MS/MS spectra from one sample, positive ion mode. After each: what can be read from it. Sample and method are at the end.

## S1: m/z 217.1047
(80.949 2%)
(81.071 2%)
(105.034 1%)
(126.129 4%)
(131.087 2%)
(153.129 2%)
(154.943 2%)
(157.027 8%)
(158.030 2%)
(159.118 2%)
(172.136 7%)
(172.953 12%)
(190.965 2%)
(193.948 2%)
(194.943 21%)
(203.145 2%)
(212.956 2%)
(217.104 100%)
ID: By mass alone: 81.071 C6H9+. No confident formula. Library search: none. Elutes at 217 s.

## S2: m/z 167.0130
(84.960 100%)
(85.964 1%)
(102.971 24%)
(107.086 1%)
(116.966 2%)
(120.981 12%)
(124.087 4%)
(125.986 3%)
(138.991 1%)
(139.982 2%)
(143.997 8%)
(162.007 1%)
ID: Reads as inorganic or metal-containing ion. Elutes at 218 s.

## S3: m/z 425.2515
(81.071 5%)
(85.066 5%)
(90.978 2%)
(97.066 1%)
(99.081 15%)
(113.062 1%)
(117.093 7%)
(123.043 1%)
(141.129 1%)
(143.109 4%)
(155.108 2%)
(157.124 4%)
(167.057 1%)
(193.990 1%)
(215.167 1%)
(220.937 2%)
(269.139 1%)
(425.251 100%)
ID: By mass alone: 141.129 C9H17O+, 97.066 C6H9O+, 85.066 C5H9O+. No confident formula. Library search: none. Elutes at 218 s.

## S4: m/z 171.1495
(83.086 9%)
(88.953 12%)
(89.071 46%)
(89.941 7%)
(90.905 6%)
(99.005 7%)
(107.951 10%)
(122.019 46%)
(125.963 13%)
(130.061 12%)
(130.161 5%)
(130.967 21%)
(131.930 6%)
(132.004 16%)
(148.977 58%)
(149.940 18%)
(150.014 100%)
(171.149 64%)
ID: Tentative composition C9H19N2O+. The call may need more than this one scan. Some main peaks are unassigned, so the spectrum may be mixed. Elutes at 220 s.

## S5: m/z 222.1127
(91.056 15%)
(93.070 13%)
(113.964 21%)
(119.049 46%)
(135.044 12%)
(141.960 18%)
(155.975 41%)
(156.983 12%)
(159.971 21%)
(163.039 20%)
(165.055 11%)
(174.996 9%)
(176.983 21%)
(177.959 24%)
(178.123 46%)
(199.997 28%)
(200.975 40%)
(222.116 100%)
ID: Mass differences fit CO2 to 178.123, C3H9N to 163.039, C5H7NO3 to 93.070. By mass alone: 93.070 C7H9+. No confident formula. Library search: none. Elutes at 220 s.

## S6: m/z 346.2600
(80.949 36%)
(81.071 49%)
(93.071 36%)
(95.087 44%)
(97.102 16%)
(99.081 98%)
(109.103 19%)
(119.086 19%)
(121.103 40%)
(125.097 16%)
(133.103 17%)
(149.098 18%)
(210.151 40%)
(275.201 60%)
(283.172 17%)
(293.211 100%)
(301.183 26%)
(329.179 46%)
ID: Tentative composition C18H36NO5+. A better scan would help confirm this. Elutes at 220 s.

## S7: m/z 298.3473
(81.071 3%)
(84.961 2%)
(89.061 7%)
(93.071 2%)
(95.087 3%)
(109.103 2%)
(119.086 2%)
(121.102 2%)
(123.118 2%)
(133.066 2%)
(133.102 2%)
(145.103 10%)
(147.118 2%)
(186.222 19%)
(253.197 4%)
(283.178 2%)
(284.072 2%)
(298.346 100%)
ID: Tentative composition C20H44N+. A better scan would help confirm this. Elutes at 220 s.

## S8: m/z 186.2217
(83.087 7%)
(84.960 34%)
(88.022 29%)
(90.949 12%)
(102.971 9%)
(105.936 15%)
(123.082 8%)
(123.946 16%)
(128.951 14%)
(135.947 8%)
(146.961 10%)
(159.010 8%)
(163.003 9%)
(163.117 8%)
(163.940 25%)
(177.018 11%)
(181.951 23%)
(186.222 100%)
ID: Tentative composition C12H28N+. Possibly formed in the source. Some main peaks are unassigned, so the spectrum may be mixed. Elutes at 221 s.

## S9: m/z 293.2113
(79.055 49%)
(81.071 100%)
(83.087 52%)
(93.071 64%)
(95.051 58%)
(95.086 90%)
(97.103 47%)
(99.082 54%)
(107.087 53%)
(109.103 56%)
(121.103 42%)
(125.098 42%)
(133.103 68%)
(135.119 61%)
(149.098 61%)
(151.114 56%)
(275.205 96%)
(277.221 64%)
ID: By mass alone: 95.086 C7H11+, 81.071 C6H9+, 79.055 C6H7+. No confident formula. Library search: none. Elutes at 222 s.

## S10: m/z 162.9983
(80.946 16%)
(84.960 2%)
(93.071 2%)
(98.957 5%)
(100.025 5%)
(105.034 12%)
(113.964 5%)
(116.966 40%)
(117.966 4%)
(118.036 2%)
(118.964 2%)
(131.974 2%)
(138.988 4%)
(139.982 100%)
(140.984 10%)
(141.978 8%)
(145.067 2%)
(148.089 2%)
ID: Reads as inorganic or metal-containing ion. Elutes at 222 s.

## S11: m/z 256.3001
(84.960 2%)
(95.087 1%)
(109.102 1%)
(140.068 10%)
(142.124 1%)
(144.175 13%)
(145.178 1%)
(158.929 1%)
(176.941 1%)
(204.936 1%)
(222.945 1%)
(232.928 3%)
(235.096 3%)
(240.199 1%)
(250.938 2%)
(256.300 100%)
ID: Tentative composition C17H38N+. A better scan would help confirm this. Elutes at 227 s.

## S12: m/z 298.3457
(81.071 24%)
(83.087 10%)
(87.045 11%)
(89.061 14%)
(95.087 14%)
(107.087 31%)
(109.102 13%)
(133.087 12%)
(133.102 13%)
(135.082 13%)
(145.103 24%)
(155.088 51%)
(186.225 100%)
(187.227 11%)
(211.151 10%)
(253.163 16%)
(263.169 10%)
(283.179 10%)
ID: By mass alone: 87.045 C4H7O2+, 83.087 C6H11+, 81.071 C6H9+. No confident formula. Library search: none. Elutes at 229 s.

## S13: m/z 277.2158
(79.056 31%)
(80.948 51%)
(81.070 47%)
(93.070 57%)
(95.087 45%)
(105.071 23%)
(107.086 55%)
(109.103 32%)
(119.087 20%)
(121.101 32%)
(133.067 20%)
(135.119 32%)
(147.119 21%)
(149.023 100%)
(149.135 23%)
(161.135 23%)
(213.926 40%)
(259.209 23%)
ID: By mass alone: 107.086 C8H11+, 93.070 C7H9+, 81.070 C6H9+. No confident formula. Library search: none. Elutes at 230 s.

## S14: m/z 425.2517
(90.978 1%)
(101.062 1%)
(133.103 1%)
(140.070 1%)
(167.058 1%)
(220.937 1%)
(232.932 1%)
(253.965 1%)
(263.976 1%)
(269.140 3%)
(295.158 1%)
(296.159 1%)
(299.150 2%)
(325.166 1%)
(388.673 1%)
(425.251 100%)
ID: Tentative composition C21H38NaO7+. The call may need more than this one scan. Elutes at 231 s.

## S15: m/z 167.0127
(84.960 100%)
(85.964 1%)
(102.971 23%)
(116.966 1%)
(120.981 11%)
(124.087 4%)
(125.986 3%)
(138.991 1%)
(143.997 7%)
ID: Reads as inorganic or metal-containing ion. Elutes at 231 s.

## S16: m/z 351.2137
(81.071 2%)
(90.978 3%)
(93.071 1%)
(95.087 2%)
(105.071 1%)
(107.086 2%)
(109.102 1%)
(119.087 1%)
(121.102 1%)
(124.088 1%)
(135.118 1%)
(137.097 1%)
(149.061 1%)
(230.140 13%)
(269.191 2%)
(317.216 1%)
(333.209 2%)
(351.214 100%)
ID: Tentative composition C18H32NaO5+. A better scan would help confirm this. Elutes at 232 s.

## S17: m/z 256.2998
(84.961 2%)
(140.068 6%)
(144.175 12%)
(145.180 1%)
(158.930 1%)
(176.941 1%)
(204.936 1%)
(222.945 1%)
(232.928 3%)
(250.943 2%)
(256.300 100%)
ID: Composition C17H38N+; not identified further. A better scan would help confirm this. Elutes at 233 s.

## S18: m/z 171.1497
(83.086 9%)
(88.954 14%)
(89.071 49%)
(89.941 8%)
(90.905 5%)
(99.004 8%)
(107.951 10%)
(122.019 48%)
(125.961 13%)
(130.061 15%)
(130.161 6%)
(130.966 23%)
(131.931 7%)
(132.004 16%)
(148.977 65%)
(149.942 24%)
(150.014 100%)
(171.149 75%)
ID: Tentative composition C9H19N2O+. The call may need more than this one scan. Some main peaks are unassigned, so the spectrum may be mixed. Elutes at 234 s.

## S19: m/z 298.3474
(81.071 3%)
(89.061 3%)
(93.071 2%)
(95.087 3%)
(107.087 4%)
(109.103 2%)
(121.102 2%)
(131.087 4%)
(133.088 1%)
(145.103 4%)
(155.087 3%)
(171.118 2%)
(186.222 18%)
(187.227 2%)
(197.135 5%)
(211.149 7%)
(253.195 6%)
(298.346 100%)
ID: Composition C20H44N+; not identified further. A better scan would help confirm this. Elutes at 234 s.

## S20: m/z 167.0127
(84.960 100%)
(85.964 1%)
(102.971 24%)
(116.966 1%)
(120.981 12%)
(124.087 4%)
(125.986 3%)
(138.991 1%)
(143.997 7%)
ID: Reads as inorganic or metal-containing ion. Elutes at 237 s.

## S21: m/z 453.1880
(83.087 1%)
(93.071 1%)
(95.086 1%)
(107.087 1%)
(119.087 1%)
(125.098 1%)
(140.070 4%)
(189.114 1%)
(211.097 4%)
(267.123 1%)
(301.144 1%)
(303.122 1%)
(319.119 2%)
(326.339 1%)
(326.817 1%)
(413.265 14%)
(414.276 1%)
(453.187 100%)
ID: By mass alone: 119.087 C9H11+, 95.086 C7H11+, 83.087 C6H11+. No confident formula. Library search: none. Elutes at 237 s.

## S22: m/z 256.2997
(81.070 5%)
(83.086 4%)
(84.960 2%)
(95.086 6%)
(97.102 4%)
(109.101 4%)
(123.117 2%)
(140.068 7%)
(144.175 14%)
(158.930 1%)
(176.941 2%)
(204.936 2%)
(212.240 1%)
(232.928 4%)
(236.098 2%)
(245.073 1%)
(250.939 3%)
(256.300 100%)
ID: Peaks explained: 144.175 C9H22N+, 97.102 C7H13+, 83.086 C6H11+. Composition C17H38N+; not identified further. Elutes at 239 s.

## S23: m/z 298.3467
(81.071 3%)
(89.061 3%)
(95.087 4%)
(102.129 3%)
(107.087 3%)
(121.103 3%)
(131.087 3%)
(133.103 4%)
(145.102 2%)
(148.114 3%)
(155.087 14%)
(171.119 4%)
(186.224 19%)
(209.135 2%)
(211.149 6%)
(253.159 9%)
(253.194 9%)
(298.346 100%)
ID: Tentative composition C20H44N+. A better scan would help confirm this. Elutes at 239 s.

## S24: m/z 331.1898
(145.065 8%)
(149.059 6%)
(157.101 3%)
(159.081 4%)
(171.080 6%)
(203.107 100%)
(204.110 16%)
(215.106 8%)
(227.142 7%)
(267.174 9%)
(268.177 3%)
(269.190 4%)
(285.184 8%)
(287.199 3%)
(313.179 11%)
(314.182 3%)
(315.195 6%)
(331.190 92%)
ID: Mass differences fit H2O to 313.179. Fragment formulas: 313.179 C20H25O3+, 203.107 C13H15O2+. [M+H]+ of C20H26O4; a weak lead is 15-Hydroxy-7-oxodehydroabietic acid, CC(C)(O)c1ccc2c(c1)C(=O)CC1C(C)(C(=O)O)CCCC21C or something close to it. Elutes at 240 s.
Structure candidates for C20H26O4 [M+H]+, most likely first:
  15-Hydroxy-7-oxodehydroabietic acid, CC(C)(O)c1ccc2c(c1)C(=O)CC1C(C)(C(=O)O)CCCC21C 0.31
  something else 0.69

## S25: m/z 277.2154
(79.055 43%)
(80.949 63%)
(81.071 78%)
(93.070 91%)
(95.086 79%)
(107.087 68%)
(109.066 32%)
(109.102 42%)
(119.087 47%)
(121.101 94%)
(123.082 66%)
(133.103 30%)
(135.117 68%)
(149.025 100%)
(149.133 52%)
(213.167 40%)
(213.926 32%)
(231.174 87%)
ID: Mass differences fit C2H6O to 231.174. By mass alone: 95.086 C7H11+, 93.070 C7H9+, 81.071 C6H9+. No confident formula. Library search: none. Elutes at 240 s.

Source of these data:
Source given for the study: Homo sapiens
Acquired on: Q Exactive
Preparation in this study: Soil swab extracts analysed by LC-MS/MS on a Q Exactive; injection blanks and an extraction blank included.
Health: post rupture
Setting: pine forest
Time: 12 days since placement
Material: soil beneath corpse left hip
Treatment: corpse decomposition
Dataset: Soil from Forensics Body Decomposition Project
Repository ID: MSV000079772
